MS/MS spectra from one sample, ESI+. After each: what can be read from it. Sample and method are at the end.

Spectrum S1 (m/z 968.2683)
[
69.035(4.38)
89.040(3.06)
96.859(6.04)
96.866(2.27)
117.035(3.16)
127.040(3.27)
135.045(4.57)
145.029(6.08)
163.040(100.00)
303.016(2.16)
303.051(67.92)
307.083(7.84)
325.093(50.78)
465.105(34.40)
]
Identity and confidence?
Peaks explained: 465.105 C21H21O12+, 325.093 C15H17O8+, 303.051 C15H11O7+, 163.040 C9H7O3+. [M+NH4]+ of C42H46O25; a weak lead is Quercetin 3-(2-caffeoylsophoroside) 7-glucoside, O=C(C=Cc1ccc(O)c(O)c1)OC1C(OC2C(Oc3c(-c4ccc(O)c(O)c4)oc4cc(OC5OC(CO)C(O)C(O)C5O)cc(O)c4c3=O)OC(CO)C(O)C2O)OC(CO)C(O)C1O or something close to it. Likely class: Flavonoids.
Possible structures for C42H46O25 [M+NH4]+ (probability): Quercetin 3-(2-caffeoylsophoroside) 7-glucoside, O=C(C=Cc1ccc(O)c(O)c1)OC1C(OC2C(Oc3c(-c4ccc(O)c(O)c4)oc4cc(OC5OC(CO)C(O)C(O)C5O)cc(O)c4c3=O)OC(CO)C(O)C2O)OC(CO)C(O)C1O: 0.26; other: 0.74

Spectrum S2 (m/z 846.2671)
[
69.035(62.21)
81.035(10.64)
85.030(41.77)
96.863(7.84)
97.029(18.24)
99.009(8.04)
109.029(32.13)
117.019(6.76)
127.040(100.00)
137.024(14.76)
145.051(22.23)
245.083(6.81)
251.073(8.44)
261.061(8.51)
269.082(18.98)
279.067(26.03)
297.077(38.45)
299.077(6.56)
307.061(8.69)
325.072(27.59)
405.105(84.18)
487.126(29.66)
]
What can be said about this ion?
Peaks explained: 405.105 C16H21O12+, 127.040 C6H7O3+. Best ion formula, uncertain: C36H48NO22+.

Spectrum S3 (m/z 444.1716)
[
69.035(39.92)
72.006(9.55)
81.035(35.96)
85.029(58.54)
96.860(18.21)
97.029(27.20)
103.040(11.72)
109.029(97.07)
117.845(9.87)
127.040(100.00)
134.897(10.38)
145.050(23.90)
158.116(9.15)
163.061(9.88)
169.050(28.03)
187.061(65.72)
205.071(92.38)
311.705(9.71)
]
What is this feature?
Main product ions: 205.071 C8H13O6+, 187.061 C8H11O5+, 127.040 C6H7O3+, 109.029 C6H5O2+, 85.029 C4H5O2+, 69.035 C4H5O+. [M+NH4]+ of C16H26O13; a weak lead is CC(=O)OCC1OC(OC2C(COC(C)=O)OC(O)C(O)C2O)C(O)C(O)C1O or something close to it.

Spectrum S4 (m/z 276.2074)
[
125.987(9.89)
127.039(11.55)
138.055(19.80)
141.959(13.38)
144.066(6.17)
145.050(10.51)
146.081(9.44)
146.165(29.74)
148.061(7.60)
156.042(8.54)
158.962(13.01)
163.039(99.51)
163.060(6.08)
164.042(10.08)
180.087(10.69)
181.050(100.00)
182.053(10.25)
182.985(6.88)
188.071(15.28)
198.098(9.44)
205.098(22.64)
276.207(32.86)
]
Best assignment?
Composition C16H26N3O+; not identified further. This scan alone may not settle the call. Some main peaks are unassigned, so the spectrum may be mixed.

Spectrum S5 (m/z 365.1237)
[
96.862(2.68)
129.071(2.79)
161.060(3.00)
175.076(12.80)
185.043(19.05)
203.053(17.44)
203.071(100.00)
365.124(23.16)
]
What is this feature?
Main product ions: 203.071 C12H11O3+, 175.076 C11H11O2+. Best ion formula, uncertain: C18H21O8+.

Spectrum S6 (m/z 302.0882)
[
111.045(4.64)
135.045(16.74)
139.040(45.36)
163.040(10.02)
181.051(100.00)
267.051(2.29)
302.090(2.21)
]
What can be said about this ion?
Tentative formulas, best first: C12H16NO8+, score 0.39. Small ions: 139.040 C7H7O3+.

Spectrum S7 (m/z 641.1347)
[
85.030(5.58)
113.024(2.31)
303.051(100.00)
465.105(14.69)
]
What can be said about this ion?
Fragment formulas: 465.105 C21H21O12+, 303.051 C15H11O7+, 85.030 C4H5O2+. [M+H]+ of C27H28O18; a weak lead is Nelumboside, O=C(O)C1OC(Oc2c(-c3ccc(O)c(O)c3)oc3cc(O)cc(O)c3c2=O)C(O)C(O)C1OC1OC(CO)C(O)C(O)C1O or something close to it. Likely class: Flavonoids.

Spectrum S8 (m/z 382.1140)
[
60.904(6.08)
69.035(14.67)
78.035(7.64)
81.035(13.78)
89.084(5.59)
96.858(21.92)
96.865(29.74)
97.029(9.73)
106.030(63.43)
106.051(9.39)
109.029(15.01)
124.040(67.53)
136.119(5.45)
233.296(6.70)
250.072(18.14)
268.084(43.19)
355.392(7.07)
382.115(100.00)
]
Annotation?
Fragments: 124.040 C6H6NO2+, 106.030 C6H4NO+. Best ion formula, uncertain: C17H20NO9+.
Possible structures for C17H19NO9 [M+H]+ (probability): O=C1OC(CCOC(=O)c2cccnc2)C(O)=C1OC1OCC(O)CC1O: 0.24; CC(=O)OCC1OC(OC(=O)c2cccnc2)C(OC(C)=O)C1OC(C)=O: 0.09; CC(=O)OC1OC(COC(=O)c2cccnc2)C(OC(C)=O)C1OC(C)=O: 0.04; other: 0.63

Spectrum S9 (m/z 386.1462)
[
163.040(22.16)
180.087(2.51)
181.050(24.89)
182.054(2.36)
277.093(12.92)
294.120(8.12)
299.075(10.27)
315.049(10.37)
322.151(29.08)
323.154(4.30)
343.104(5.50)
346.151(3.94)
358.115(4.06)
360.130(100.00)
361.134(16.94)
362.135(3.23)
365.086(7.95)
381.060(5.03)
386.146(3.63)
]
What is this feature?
Tentative formulas, best first: C17H24NO9+, score 0.16.

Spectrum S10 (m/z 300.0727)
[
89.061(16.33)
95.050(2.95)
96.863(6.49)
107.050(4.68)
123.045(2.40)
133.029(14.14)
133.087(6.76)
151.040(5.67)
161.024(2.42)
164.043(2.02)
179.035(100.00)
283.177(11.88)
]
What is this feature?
Tentative formulas, best first: C12H14NO8+, score 0.24. Small ions: 89.061 C4H9O2+. Often a marker: 89.061 (polyethylene glycol unit); isomers are possible.

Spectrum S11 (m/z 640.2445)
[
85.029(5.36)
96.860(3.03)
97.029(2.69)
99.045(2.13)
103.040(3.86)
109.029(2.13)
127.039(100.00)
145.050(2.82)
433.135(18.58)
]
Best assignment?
Best ion formula, uncertain: C26H42NO17+.

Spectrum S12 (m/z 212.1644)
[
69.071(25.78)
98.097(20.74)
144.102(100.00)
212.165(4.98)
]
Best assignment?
C12H22NO2+; most likely C12H21NO2 as [M+H]+. No structure assigned.

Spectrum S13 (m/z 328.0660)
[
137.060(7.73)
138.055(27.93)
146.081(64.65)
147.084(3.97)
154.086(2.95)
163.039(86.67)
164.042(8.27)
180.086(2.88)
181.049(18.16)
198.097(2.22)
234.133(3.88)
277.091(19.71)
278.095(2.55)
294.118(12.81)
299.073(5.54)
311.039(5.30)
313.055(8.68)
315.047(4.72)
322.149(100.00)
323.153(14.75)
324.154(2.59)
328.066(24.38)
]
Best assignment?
Composition C13H14NO9+; not identified further. This scan alone may not settle the call.

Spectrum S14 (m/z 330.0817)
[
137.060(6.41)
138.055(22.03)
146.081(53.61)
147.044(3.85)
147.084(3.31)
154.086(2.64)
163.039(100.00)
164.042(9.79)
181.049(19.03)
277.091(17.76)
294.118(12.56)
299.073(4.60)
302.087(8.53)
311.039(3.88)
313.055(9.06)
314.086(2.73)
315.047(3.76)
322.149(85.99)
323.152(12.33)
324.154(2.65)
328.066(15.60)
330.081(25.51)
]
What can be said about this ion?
Composition C13H16NO9+; not identified further. This scan alone may not settle the call.

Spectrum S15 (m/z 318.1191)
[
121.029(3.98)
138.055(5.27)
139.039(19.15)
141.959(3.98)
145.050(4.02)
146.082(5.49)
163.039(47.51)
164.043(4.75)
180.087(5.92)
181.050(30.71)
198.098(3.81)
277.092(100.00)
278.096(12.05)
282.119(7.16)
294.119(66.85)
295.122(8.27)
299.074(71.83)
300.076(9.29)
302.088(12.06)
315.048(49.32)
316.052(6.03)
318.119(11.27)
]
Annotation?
Composition C13H20NO8+; not identified further. This scan alone may not settle the call.
